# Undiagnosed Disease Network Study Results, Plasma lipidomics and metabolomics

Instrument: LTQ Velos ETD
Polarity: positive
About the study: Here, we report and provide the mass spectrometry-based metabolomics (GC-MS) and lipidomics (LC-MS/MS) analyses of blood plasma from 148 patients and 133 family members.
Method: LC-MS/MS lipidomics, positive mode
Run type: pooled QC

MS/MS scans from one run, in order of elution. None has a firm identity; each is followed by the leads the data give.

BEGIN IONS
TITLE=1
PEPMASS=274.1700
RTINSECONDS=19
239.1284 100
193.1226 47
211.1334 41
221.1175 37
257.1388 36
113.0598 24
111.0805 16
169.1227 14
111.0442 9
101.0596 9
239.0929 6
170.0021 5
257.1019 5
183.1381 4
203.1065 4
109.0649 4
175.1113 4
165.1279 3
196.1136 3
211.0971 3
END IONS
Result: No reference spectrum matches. No confident formula.

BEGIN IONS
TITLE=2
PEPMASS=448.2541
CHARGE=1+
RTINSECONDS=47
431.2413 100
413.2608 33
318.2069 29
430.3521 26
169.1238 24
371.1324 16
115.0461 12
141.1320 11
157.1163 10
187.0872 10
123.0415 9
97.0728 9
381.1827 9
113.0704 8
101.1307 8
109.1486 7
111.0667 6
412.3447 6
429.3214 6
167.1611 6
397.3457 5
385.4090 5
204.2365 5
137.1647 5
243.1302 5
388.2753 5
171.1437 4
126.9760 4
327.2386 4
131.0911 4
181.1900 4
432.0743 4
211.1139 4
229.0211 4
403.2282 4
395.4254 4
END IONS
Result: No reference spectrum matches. No confident formula. By mass alone: 113.0704 C5H9N2O+, 111.0667 C4H7N4+.

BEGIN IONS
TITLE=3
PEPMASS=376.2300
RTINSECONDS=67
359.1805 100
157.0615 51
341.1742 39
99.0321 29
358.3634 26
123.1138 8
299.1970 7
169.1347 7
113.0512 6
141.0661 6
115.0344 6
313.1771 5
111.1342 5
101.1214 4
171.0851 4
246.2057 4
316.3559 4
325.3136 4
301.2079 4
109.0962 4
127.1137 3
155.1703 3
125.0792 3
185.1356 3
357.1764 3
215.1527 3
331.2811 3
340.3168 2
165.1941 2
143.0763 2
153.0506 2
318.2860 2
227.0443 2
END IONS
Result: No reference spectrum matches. No confident formula. By mass alone: 169.1347 C9H17N2O+, 141.0661 C6H9N2O2+.

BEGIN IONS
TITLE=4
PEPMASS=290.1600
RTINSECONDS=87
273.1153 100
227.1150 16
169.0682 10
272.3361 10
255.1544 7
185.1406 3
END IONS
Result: Composition C13H24NO6+; not identified further. This scan alone may not settle the call. Much of the strong signal is not assigned to this ion.

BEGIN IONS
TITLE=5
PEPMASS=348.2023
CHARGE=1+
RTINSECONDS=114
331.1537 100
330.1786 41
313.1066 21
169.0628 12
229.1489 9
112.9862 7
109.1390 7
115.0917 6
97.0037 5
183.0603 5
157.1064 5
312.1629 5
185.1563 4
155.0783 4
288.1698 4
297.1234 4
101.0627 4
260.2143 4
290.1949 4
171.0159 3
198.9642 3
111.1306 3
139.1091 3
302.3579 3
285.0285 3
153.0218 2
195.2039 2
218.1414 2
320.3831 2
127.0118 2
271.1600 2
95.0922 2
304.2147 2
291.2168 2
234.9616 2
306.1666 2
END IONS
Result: Tentative composition C16H30NO7+. This scan alone may not settle the call. Much of the strong signal is not assigned to this ion.

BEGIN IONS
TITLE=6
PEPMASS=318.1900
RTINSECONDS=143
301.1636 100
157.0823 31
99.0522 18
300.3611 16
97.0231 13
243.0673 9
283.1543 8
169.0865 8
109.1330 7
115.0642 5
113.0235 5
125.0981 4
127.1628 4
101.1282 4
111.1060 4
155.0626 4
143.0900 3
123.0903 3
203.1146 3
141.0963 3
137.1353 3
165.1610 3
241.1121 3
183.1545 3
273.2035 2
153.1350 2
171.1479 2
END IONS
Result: C15H28NO6+; most likely C15H24O6 as [M+NH4]+. No structure assigned. This scan alone may not settle the call. (p = 0.87)

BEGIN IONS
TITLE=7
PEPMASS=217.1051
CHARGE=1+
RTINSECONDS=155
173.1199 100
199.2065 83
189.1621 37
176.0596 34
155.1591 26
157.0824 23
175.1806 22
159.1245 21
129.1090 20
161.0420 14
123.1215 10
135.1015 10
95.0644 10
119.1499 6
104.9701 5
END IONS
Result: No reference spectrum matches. No confident formula. Neutral losses: C4H8 to 161.0420. By mass alone: 135.1015 C6H15O3+.

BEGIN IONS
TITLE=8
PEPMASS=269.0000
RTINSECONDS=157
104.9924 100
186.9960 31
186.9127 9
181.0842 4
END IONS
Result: Reads as salt cluster ion (C6H9O6Na4+). This scan alone may not settle the call. (p = 0.89)
